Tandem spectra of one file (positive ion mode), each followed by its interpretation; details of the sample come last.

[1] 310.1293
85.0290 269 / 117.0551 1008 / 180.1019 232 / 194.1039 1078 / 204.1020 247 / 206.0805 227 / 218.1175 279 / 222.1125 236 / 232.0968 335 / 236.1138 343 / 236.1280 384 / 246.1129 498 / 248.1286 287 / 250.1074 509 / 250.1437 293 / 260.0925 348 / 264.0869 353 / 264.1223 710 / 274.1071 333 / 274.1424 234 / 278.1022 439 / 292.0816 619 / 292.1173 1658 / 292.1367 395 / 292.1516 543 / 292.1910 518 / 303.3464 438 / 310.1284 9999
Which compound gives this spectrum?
Ion C15H20NO6+, likely [M+H]+ of C15H19NO6; structure open. Confidence 0.81. Retention 240 s.
Peak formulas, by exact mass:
  85.0290 C4H5O2+
  117.0551 C5H9O3+ (C10H11NO3 lost)
  180.1019 C10H14NO2+ (C5H6O4 lost)
  194.1039 C7H16NO5+ (C8H4O lost)
  204.1020 C12H14NO2+ (C3H6O4 lost)
  218.1175 C13H16NO2+ (C2H4O4 lost)
  222.1125 C12H16NO3+ (C3H4O3 lost)
  232.0968 C13H14NO3+ (C2H6O3 lost)
  236.1280 C13H18NO3+ (C2H2O3 lost)
  246.1129 C14H16NO3+ (CH2O2 + H2O lost)
  248.1286 C14H18NO3+ (CH2O3 lost)
  250.1074 C13H16NO4+ (C2H4O2 lost)
  260.0925 C14H14NO4+ (CH6O2 lost)
  264.0869 C13H14NO5+ (C2H6O lost)
  278.1022 C14H16NO5+ (CH4O lost)
  310.1284 C15H20NO6+ precursor

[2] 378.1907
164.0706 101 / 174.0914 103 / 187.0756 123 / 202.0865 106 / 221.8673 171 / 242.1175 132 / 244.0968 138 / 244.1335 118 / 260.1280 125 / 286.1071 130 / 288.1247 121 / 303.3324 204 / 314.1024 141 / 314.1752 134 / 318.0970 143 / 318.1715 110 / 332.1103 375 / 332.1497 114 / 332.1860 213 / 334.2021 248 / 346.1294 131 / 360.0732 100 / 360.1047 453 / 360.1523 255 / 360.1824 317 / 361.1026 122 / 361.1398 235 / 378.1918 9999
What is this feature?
Ion formula probably C20H28NO6+. Confidence 0.57. Retention 242 s.
Peak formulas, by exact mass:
  164.0706 C9H10NO2+
  174.0914 C11H12NO+
  187.0756 C12H11O2+ (C8H17NO4 lost)
  202.0865 C12H12NO2+ (C8H16O4 lost)
  242.1175 C15H16NO2+ (C5H12O4 lost)
  244.0968 C14H14NO3+ (C6H14O3 lost)
  244.1335 C15H18NO2+ (C5H10O4 lost)
  260.1280 C15H18NO3+ (C5H10O3 lost)
  288.1247 C16H18NO4+ (C4H10O2 lost)
  314.1752 C19H24NO3+ (CH2O2 + H2O lost)
  318.1715 C18H24NO4+ (C2H4O2 lost)
  332.1497 C18H22NO5+ (C2H6O lost)
  332.1860 C19H26NO4+ (CH2O2 lost)
  334.2021 C19H28NO4+ (CO2 lost)
  360.1824 C20H26NO5+ (H2O lost)
  378.1918 C20H28NO6+ precursor

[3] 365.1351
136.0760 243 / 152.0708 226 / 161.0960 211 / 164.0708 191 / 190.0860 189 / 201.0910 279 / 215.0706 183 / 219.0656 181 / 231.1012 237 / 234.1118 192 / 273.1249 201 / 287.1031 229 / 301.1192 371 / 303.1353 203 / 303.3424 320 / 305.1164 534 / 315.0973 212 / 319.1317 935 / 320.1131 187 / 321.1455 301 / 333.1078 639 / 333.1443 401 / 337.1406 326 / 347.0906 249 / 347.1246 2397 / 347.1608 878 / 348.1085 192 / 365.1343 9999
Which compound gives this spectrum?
Neutral losses: H2O to 347.1246, CO to 337.1406, CO2 to 321.1455, CH2O2 + H2O to 301.1192. Low-mass fragments fit 152.0708 C8H10NO2+, 136.0760 C8H10NO+. Retention 245 s.

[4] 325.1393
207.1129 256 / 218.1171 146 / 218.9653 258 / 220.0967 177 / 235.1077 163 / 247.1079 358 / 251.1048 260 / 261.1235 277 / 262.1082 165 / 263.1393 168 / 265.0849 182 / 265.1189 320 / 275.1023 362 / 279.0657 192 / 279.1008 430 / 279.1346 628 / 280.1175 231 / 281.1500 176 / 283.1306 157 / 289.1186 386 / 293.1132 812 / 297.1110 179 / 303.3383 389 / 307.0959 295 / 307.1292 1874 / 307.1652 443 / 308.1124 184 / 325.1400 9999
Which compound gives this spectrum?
Ion C15H21N2O6+, likely [M+H]+ of C15H20N2O6; structure open. Confidence 0.77. Retention 246 s.
Peak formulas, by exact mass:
  207.1129 C11H15N2O2+ (C4H6O4 lost)
  220.0967 C12H14NO3+ (C3H7NO3 lost)
  235.1077 C12H15N2O3+ (C3H6O3 lost)
  247.1079 C13H15N2O3+ (C2H6O3 lost)
  261.1235 C14H17N2O3+ (CH2O2 + H2O lost)
  262.1082 C14H16NO4+ (CH5NO2 lost)
  263.1393 C14H19N2O3+ (CH2O3 lost)
  265.1189 C13H17N2O4+ (C2H4O2 lost)
  279.1346 C14H19N2O4+ (CH2O2 lost)
  281.1500 C14H21N2O4+ (CO2 lost)
  283.1306 C13H19N2O5+ (C2H2O lost)
  289.1186 C15H17N2O4+ (2 H2O lost)
  293.1132 C14H17N2O5+ (CH4O lost)
  307.1292 C15H19N2O5+ (H2O lost)
  325.1400 C15H21N2O6+ precursor

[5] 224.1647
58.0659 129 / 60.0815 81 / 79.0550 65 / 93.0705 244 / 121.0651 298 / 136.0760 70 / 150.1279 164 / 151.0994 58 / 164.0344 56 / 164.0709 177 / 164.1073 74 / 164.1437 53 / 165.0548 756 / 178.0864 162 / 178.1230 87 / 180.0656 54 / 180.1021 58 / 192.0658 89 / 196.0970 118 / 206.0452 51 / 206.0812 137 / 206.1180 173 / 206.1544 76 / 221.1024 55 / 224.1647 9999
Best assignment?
Ion formula probably C13H22NO2+. This spectrum alone may not be enough to confirm it. Retention 247 s.

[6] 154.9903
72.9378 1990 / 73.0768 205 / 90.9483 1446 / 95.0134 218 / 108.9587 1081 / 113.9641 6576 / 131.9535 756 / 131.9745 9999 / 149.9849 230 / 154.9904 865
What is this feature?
Reads as inorganic or metal-containing ion. Confidence 0.80. Retention 249 s.

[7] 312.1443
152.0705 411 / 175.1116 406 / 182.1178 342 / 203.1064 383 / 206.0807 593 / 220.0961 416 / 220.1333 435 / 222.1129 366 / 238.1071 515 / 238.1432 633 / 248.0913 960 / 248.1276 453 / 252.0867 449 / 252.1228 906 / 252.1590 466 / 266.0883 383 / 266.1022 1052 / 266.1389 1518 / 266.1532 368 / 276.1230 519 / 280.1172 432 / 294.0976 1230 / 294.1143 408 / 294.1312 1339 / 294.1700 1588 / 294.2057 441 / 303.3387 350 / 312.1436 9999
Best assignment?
Ion formula probably C15H22NO6+. This spectrum alone may not be enough to confirm it. Retention 251 s.

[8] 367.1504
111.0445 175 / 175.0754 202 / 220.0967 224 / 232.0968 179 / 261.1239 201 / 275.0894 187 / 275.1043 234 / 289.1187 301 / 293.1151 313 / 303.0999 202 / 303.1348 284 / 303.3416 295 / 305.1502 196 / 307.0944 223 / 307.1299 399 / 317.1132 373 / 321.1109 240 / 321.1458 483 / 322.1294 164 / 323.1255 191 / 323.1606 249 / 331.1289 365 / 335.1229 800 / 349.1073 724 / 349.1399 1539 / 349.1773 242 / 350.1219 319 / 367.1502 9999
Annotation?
Ion formula probably C17H23N2O7+. This scan alone may not settle the call. Confidence 0.80. Retention 251 s.
Peak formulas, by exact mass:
  111.0445 C6H7O2+
  175.0754 C11H11O2+ (C6H12N2O5 lost)
  220.0967 C12H14NO3+ (C5H9NO4 lost)
  232.0968 C13H14NO3+ (C4H9NO4 lost)
  261.1239 C14H17N2O3+ (C3H6O4 lost)
  275.0894 C10H15N2O7+ (C7H8 lost)
  275.1043 C14H15N2O4+ (C3H8O3 lost)
  289.1187 C15H17N2O4+ (C2H6O3 lost)
  293.1151 C14H17N2O5+ (C3H6O2 lost)
  303.1348 C16H19N2O4+ (CH2O2 + H2O lost)
  305.1502 C16H21N2O4+ (CH2O3 lost)
  307.0944 C14H15N2O6+ (C3H8O lost)
  307.1299 C15H19N2O5+ (C2H4O2 lost)
  317.1132 C16H17N2O5+ (CH6O2 lost)
  321.1458 C16H21N2O5+ (CH2O2 lost)
  322.1294 C16H20NO6+ (CH3NO lost)
  323.1255 C15H19N2O6+ (C2H4O lost)
  323.1606 C16H23N2O5+ (CO2 lost)
  331.1289 C17H19N2O5+ (2 H2O lost)
  349.1399 C17H21N2O6+ (H2O lost)
  367.1502 C17H23N2O7+ precursor

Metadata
Listed for the study as a whole: Synechococcus, environmental samples
Mass spectrometer: Orbitrap QExactive HF
Study design: Interlaboratory comparison of LC-MS/MS analysis of marine dissolved organic matter and algal extracts. Samples include algal extract, a marine DOM mixture, and their mixtures at different ratios, with blanks and QC.
Preparation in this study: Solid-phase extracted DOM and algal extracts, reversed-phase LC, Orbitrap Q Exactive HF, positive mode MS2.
Sample metadata: material: marine DOM
Dataset: DOM Interlab-LCMS 2021 - lab15
